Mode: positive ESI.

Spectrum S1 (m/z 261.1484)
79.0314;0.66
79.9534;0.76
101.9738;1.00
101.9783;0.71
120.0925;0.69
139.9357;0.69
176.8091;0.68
Tentative composition C16H21O3+. This scan alone may not settle the call. Much of the strong signal is not assigned to this ion. Retention time: 27.9 min. Energy setting: 21.

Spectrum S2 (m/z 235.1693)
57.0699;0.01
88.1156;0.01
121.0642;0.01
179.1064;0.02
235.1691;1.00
Likely formula C15H22O2 ([M+H]+, ion C15H23O2+). Retention time: 27.9 min. Energy setting: 21.
Assigned peaks: 57.0699 C4H9+; 121.0642 C8H9O+; 179.1064 C11H15O2+ loss of C4H8; 235.1691 precursor
Chance of each structure for C15H22O2 [M+H]+: 3,5-Ditert-butyl-4-hydroxybenzaldehyde, CC(C)(C)c1cc(C=O)cc(C(C)(C)C)c1O: 30%; 3,5-Di-tert-butylsalicylaldehyde, CC(C)(C)c1cc(C=O)c(O)c(C(C)(C)C)c1: 6%; 6-tert-butyl-2,2-dimethyl-3,4-dihydrochromen-7-ol, CC1(C)CCc2cc(C(C)(C)C)c(O)cc2O1: 5%; not listed: 59%

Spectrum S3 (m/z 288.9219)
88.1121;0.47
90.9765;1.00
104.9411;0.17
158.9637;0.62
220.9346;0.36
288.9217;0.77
Reads as inorganic or metal-containing ion. Retention time: 27.9 min. Energy setting: 21.

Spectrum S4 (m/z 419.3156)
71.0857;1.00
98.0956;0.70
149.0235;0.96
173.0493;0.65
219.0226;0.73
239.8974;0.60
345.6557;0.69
Tentatively Diisononyl phthalate, CC(C)CCCCCCOC(=O)c1ccccc1C(=O)OCCCCCCC(C)C or a related isomer (C26H42O4, [M+H]+). Retention time: 27.9 min. Energy setting: 21.

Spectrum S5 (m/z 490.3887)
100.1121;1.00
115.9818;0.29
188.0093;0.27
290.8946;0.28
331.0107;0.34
Tentative composition C30H52NO4+. Retention time: 27.9 min. Energy setting: 21.

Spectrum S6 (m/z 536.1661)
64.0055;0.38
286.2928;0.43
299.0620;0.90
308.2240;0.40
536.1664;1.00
Reads as siloxane background ion. This scan alone may not settle the call. Retention time: 27.9 min. Energy setting: 21.

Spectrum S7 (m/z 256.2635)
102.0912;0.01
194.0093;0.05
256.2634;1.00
Ion formula C16H34NO+; adduct and structure open. This scan alone may not settle the call. Retention time: 28.0 min. Energy setting: 21.

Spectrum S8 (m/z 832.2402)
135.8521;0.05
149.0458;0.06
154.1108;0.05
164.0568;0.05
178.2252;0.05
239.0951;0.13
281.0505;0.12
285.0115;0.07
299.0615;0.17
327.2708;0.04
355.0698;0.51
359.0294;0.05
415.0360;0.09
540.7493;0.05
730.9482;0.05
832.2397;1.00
Unassigned. Retention time: 28.0 min. Energy setting: 21.

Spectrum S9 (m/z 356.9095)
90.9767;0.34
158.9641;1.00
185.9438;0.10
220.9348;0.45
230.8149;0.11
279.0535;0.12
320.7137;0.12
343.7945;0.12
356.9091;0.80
Reads as inorganic or metal-containing ion. This scan alone may not settle the call. Retention time: 28.0 min. Energy setting: 21.

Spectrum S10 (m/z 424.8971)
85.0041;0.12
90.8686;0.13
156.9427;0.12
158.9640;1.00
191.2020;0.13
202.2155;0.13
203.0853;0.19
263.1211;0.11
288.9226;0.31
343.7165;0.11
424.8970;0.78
Reads as inorganic or metal-containing ion. This scan alone may not settle the call. Retention time: 28.0 min. Energy setting: 21.

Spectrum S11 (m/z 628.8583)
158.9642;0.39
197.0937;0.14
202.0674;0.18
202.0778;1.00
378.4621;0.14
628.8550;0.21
Reads as inorganic or metal-containing ion. This scan alone may not settle the call. Retention time: 28.0 min. Energy setting: 21.

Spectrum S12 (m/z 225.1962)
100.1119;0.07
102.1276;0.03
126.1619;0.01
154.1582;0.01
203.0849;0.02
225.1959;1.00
Tentative composition C13H25N2O+. Retention time: 28.0 min. Energy setting: 21.
Assigned peaks: 100.1119 C6H14N+; 102.1276 C6H16N+; 154.1582 C10H20N+ loss of C3H5NO; 225.1959 precursor
Chance of each structure for C13H24N2O [M+H]+: Dicyclohexylurea, O=C(NC1CCCCC1)NC1CCCCC1: 36%; not listed: 64%

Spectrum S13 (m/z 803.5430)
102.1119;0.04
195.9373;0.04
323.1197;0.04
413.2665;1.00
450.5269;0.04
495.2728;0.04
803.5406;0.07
Tentative composition C48H76NaO8+. Retention time: 28.0 min. Energy setting: 21.
Assigned peaks: 413.2665 C24H38NaO4+; 803.5406 precursor

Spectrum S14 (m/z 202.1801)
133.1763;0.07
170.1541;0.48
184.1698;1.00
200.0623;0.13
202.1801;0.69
Likely formula C11H23NO2 ([M+H]+, ion C11H24NO2+). Retention time: 28.0 min. Energy setting: 21.
Assigned peaks: 170.1541 C10H20NO+ loss of CH4O; 184.1698 C11H22NO+ loss of H2O; 202.1801 precursor
Chance of each structure for C11H23NO2 [M+H]+: 11-aminoundecanoicacid, NCCCCCCCCCCC(=O)O: 15%; not listed: 85%

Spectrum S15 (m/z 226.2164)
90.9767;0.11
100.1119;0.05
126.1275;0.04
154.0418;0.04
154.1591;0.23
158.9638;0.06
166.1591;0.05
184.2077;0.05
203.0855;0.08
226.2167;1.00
Ion formula C14H28NO+; adduct and structure open. This scan alone may not settle the call. Retention time: 28.0 min. Energy setting: 21.
Assigned peaks: 100.1119 C6H14N+; 126.1275 C8H16N+; 154.1591 C10H20N+ loss of C4H8O; 166.1591 C11H20N+ loss of C3H8O; 226.2167 precursor

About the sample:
Sample origin: Homo sapiens; human cytomegalovirus
Acquired on: Thermo Orbitrap Exploris 240
Study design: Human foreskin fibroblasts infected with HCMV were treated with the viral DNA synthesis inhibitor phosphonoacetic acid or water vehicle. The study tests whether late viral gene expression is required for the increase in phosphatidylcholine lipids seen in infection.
Material: cultured primary fibroblast cells
Dose: 100 ug/mL
Treatment: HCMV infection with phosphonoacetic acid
Method: positive mode, reversed phase C18
Time: 72 hours post infection
Strain: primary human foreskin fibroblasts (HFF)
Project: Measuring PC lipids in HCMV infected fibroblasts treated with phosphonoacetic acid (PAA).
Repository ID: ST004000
